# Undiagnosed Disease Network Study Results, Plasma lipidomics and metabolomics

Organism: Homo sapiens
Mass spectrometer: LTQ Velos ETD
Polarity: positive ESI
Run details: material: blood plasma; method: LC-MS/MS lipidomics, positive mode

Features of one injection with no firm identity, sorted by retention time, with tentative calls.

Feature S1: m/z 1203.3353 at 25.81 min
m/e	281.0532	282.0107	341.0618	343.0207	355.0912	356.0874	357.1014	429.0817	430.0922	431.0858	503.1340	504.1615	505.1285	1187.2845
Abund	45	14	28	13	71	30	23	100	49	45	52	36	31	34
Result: Likely siloxane background ion. This scan alone may not settle the call. Estimated probability 0.93.

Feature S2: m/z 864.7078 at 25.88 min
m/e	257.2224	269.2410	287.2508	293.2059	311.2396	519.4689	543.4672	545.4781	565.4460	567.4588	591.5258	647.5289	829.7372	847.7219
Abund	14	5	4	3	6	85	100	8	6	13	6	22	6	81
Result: Tentative composition C55H94NO6+.

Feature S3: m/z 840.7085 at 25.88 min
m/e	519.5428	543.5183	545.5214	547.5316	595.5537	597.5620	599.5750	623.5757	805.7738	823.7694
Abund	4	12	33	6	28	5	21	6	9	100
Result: Tentative composition C53H94NO6+. This scan alone may not settle the call. Some main peaks are unassigned, so the spectrum may be mixed.

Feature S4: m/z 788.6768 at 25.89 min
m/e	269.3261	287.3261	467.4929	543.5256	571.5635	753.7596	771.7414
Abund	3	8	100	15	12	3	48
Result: Composition C49H90NO6+; not identified further. This scan alone may not settle the call.

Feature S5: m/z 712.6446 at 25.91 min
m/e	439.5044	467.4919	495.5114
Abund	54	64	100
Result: Tentative composition C43H86NO6+. This scan alone may not settle the call.

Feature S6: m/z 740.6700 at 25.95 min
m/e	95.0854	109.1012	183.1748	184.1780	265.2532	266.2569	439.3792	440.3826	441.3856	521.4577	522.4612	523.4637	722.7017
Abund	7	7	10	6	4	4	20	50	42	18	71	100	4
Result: Tentative composition C45H88NO6+. What was isolated is the M+2 isotope of that ion.

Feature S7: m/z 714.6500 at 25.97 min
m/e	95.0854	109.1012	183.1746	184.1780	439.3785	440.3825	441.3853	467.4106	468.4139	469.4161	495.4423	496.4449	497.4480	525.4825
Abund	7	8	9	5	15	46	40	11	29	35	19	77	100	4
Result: Tentative composition C43H86NO6+. What was isolated is the M+2 isotope of that ion.

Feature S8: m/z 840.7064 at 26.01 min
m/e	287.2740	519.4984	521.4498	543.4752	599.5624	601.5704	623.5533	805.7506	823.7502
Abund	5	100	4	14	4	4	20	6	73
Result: Tentative composition C53H94NO6+.
